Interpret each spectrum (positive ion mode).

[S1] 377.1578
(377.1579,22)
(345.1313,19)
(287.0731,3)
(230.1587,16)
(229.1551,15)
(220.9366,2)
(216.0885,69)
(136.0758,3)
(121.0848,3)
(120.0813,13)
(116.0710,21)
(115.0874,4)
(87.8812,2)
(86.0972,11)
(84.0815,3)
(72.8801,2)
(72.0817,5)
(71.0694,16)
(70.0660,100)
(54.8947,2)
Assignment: Mass differences fit CH4O to 345.1313. Small ions: 120.0813 C8H10N+, 116.0710 C5H10NO2+, 86.0972 C5H12N+. Retention 550 s.

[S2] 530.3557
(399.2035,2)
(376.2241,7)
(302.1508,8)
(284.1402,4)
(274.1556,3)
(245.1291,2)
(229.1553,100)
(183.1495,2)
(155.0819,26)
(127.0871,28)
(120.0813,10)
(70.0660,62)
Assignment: Small ions: 155.0819 C7H11N2O2+, 127.0871 C6H11N2O+, 120.0813 C8H10N+. Retention 554 s.

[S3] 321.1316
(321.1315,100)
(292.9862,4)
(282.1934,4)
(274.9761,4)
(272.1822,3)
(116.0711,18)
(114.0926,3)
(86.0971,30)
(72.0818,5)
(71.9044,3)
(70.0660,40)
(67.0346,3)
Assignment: Small ions: 116.0711 C5H10NO2+, 86.0971 C5H12N+. Retention 553 s.

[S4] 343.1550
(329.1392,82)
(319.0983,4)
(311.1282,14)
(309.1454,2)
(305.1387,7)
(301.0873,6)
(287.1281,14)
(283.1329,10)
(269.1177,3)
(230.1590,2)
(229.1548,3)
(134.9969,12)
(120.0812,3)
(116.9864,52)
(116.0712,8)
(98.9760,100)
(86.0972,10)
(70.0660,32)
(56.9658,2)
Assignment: Mass differences fit CH4O to 311.1282, C2H4O2 to 283.1329. Small ions: 116.0712 C5H10NO2+, 86.0972 C5H12N+. Retention 550 s.

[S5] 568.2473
(568.2457,100) <C25H38N5O8S+ (precursor)>
(540.2510,4) <C24H38N5O7S+ (CO lost)>
(480.2041,4)
(455.1967,4) <C20H31N4O6S+>
(354.8748,4)
(340.1874,4) <C16H26N3O5+>
(340.0972,6) <C14H18N3O5S+>
(330.1129,11) <C13H20N3O5S+>
(326.2080,25) <C16H28N3O4+>
(312.1026,12)
(284.1244,12)
(257.7311,3)
(244.1294,4) <C10H18N3O4+>
(230.1144,14) <C9H16N3O4+>
(229.1554,27) <C11H21N2O3+>
(227.1031,6) <C10H15N2O4+>
(214.1194,4) <C9H16N3O3+>
(213.0879,3) <C9H13N2O4+>
(211.1447,4) <C11H19N2O2+>
(186.1243,19) <C8H16N3O2+>
(183.1497,13) <C10H19N2O+>
(169.1341,5) <C9H17N2O+>
(169.0978,7) <C8H13N2O2+>
(129.1027,4) <C6H13N2O+>
(120.0813,3) <C8H10N+>
(86.0972,26) <C5H12N+>
(72.0816,6) <C4H10N+>
(70.0660,71) <C4H8N+>
Assignment: Ion formula probably C25H38N5O8S+. Retention 551 s.

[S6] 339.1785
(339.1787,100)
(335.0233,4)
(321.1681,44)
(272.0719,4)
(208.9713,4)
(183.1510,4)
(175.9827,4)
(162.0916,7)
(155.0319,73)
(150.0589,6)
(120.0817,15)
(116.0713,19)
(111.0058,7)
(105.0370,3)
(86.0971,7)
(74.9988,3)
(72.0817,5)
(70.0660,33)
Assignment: Mass differences fit H2O to 321.1681. Small ions: 162.0916 C10H12NO+, 120.0817 C8H10N+, 116.0713 C5H10NO2+, 86.0971 C5H12N+. Retention 551 s.

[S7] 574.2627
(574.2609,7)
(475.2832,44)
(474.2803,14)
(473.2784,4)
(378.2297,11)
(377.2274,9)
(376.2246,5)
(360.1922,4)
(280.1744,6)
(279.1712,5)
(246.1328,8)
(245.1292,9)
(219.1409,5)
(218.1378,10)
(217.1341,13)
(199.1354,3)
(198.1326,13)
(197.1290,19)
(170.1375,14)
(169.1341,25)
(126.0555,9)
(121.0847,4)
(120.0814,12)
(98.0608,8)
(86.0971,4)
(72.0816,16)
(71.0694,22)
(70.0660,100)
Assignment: Small ions: 169.1341 C9H17N2O+, 126.0555 C6H8NO2+, 120.0814 C8H10N+, 98.0608 C5H8NO+. Retention 550 s.

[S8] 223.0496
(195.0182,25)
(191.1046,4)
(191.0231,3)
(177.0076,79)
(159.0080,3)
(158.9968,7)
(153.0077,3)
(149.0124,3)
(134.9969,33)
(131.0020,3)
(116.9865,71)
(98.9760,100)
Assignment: Likely calcium adduct ion: CaC6H15O6+. Retention 553 s.

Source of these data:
Species: Bacillus amyloliquefaciens
MS platform: Q Exactive
Preparation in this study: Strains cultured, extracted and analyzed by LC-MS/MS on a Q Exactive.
Strain: GZYCT-4
Dataset: Tiny Earth JGI strains Batch 1
